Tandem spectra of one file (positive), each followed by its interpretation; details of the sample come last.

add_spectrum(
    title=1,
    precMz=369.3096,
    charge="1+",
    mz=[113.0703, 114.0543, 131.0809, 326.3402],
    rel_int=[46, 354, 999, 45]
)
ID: Fragments with one fitting formula: 131.0809 C5H11N2O2+, 114.0543 C5H8NO2+. No formula scored well. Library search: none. RT 22.5 min.

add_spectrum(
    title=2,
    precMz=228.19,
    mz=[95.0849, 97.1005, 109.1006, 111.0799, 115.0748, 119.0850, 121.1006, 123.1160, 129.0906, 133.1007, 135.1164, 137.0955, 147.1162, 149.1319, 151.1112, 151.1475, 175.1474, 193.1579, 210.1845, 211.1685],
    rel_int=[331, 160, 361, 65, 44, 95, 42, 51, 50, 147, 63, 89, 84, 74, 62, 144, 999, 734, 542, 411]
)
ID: No formula scored well. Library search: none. RT 21.3 min.

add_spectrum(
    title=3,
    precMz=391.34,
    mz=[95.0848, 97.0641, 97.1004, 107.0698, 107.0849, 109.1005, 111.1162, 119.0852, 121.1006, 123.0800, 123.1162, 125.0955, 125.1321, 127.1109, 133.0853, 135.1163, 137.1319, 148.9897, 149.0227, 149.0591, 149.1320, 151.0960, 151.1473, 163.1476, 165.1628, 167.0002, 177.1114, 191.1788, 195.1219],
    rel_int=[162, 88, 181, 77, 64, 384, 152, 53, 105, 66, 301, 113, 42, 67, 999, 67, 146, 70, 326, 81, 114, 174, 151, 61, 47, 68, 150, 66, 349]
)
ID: Fragments with one fitting formula: 163.1476 C12H19+, 151.1473 C11H19+, 151.0960 C6H15O4+, 149.1320 C11H17+, 137.1319 C10H17+, 135.1163 C10H15+, 133.0853 C6H13O3+, 125.0955 C8H13O+, 123.1162 C9H15+, 123.0800 C8H11O+, 121.1006 C9H13+, 119.0852 C9H11+, 111.1162 C8H15+, 109.1005 C8H13+, 107.0849 C8H11+, 107.0698 C4H11O3+, 97.1004 C7H13+, 97.0641 C6H9O+, 95.0848 C7H11+. No formula scored well. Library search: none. RT 22.6 min.

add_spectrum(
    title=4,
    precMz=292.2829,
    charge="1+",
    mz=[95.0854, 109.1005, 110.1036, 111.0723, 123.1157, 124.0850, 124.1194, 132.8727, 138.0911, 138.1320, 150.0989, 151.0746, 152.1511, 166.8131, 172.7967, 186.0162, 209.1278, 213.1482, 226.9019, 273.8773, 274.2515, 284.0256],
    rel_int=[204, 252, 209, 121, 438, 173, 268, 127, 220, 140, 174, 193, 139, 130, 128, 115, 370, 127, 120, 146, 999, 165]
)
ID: No formula scored well. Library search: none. RT 21.0 min.

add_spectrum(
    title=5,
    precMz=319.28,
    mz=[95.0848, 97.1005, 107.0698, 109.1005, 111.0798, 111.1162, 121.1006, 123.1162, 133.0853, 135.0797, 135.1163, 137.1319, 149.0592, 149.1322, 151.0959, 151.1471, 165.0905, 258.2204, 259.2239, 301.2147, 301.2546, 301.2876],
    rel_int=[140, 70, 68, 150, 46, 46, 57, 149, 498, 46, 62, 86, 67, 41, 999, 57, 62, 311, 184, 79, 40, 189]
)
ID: Fragments with one fitting formula: 109.1005 C8H13+, 107.0698 C4H11O3+, 97.1005 C7H13+, 95.0848 C7H11+. No formula scored well. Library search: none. RT 20.2 min.

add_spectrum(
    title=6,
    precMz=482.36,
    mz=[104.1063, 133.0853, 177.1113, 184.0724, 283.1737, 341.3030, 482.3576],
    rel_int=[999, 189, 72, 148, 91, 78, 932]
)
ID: Fragments with one fitting formula: 133.0853 C6H13O3+, 104.1063 C5H14NO+. No formula scored well. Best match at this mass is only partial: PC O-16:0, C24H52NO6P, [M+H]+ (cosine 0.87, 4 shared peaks). RT 20.7 min.

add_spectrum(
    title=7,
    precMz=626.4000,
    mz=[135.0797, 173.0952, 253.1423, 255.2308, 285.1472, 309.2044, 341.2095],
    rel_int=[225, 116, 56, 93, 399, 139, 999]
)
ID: Fragments with one fitting formula: 135.0797 C9H11O+. No formula scored well. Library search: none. RT 20.6 min.

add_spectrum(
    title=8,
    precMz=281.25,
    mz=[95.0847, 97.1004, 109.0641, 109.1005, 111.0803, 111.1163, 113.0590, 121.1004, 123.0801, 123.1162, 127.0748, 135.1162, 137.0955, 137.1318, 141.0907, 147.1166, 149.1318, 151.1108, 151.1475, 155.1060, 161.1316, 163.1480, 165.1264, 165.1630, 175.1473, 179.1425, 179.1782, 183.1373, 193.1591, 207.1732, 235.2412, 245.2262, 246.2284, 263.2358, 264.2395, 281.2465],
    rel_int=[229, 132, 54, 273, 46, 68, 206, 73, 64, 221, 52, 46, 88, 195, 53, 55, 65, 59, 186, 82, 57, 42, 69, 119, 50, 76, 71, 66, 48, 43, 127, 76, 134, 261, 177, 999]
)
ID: No formula scored well. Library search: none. RT 19.9 min.

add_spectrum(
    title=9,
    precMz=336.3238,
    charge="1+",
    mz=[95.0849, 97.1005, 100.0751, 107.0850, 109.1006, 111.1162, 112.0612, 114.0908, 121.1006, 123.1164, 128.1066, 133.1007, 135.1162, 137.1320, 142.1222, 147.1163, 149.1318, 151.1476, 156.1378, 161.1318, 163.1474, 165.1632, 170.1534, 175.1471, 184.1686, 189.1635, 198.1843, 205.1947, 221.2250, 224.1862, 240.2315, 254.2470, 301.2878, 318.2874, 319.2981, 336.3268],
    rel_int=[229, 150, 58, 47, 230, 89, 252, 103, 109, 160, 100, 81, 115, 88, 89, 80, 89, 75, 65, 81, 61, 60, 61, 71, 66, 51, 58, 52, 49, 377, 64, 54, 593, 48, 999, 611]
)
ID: Fragments with one fitting formula: 170.1534 C10H20NO+, 165.1632 C12H21+, 163.1474 C12H19+, 156.1378 C9H18NO+, 151.1476 C11H19+, 149.1318 C11H17+, 142.1222 C8H16NO+, 137.1320 C10H17+, 135.1162 C10H15+, 133.1007 C10H13+, 128.1066 C7H14NO+, 123.1164 C9H15+, 121.1006 C9H13+, 114.0908 C6H12NO+, 111.1162 C8H15+, 109.1006 C8H13+, 100.0751 C5H10NO+, 97.1005 C7H13+, 95.0849 C7H11+. No formula scored well. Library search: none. RT 21.5 min.

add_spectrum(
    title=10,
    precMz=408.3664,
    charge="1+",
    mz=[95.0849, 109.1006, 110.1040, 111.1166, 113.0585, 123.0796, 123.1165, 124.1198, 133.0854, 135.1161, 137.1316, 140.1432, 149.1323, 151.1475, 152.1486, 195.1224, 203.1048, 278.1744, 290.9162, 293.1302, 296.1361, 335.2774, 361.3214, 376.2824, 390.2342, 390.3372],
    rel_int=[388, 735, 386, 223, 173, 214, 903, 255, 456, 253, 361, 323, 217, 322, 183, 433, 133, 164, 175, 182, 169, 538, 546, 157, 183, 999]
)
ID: Fragments with one fitting formula: 151.1475 C11H19+, 149.1323 C11H17+, 140.1432 C9H18N+, 137.1316 C10H17+, 135.1161 C10H15+, 133.0854 C6H13O3+, 123.1165 C9H15+, 111.1166 C8H15+, 109.1006 C8H13+, 95.0849 C7H11+. No formula scored well. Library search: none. RT 22.6 min.

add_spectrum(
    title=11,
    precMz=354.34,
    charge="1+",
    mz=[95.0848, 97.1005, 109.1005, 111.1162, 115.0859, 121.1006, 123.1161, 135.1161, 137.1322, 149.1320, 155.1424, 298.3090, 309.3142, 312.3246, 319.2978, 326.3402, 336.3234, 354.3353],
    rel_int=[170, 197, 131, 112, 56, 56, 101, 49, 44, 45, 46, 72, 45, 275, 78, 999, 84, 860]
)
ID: Fragments with one fitting formula: 123.1161 C9H15+, 121.1006 C9H13+, 115.0859 C5H11N2O+, 111.1162 C8H15+, 109.1005 C8H13+, 97.1005 C7H13+, 95.0848 C7H11+. No formula scored well. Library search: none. RT 21.2 min.

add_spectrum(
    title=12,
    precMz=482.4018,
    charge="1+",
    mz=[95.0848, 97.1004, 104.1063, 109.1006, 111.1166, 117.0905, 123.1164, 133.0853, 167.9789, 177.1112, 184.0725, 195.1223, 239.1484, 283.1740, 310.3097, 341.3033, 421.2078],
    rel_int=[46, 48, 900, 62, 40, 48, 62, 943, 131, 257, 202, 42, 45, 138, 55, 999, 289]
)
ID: Fragments with one fitting formula: 133.0853 C6H13O3+, 123.1164 C9H15+, 109.1006 C8H13+, 104.1063 C5H14NO+. No formula scored well. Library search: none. RT 21.8 min.

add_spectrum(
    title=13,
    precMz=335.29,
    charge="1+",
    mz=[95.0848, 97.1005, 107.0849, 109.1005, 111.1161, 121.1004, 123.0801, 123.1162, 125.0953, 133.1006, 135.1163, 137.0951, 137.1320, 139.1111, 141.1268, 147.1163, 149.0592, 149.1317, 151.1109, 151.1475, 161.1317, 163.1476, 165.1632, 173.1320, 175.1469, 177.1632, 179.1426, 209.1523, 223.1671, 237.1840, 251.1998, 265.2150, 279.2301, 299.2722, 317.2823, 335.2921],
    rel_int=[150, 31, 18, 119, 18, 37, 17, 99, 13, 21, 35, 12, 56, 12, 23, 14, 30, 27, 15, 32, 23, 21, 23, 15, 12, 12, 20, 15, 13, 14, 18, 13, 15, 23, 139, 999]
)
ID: Fragments with one fitting formula: 141.1268 C9H17O+, 135.1163 C10H15+, 133.1006 C10H13+, 125.0953 C8H13O+, 123.1162 C9H15+, 123.0801 C8H11O+, 121.1004 C9H13+, 111.1161 C8H15+, 109.1005 C8H13+, 107.0849 C8H11+, 97.1005 C7H13+, 95.0848 C7H11+. No formula scored well. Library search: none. RT 20.5 min.

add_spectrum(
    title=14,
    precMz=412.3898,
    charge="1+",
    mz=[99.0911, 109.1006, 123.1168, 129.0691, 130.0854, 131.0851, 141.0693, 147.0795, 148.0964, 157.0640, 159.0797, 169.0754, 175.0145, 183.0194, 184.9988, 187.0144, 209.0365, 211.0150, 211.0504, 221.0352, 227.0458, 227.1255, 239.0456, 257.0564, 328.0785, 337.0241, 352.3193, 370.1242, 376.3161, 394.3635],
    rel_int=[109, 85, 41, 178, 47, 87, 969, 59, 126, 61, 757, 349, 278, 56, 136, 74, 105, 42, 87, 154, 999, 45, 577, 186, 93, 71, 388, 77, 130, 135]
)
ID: Fragments with one fitting formula: 148.0964 C6H14NO3+, 141.0693 C11H9+, 131.0851 C10H11+, 129.0691 C10H9+, 109.1006 C8H13+, 99.0911 C5H11N2+. No formula scored well. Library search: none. RT 21.1 min.

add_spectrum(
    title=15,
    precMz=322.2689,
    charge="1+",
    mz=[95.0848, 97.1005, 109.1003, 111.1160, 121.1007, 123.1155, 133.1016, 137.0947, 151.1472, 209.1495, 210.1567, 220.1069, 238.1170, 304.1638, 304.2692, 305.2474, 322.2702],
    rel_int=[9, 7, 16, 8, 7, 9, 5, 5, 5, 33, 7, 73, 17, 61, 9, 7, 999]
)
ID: Fragments with one fitting formula: 121.1007 C9H13+, 111.1160 C8H15+, 109.1003 C8H13+, 97.1005 C7H13+, 95.0848 C7H11+. No formula scored well. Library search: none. RT 22.3 min.

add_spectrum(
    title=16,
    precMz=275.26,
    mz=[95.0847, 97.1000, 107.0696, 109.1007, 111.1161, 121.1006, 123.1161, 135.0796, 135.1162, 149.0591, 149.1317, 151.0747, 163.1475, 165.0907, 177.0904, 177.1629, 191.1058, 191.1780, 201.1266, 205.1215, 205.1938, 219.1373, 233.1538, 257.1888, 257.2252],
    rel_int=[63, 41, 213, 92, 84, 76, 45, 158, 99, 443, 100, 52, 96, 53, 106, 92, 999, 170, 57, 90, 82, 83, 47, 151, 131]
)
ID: No formula scored well. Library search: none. RT 20.8 min.

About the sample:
Sample origin: Homo sapiens
Acquired on: LTQ Orbitrap Velos
Material: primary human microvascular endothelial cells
Time: 0 h
Treatment: mock infection
Extract: MPLEx chloroform phase (lipids)
Method: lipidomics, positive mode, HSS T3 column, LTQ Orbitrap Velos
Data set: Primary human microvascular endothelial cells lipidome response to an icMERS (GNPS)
Tags: omics, lipidomics, MERS-CoV
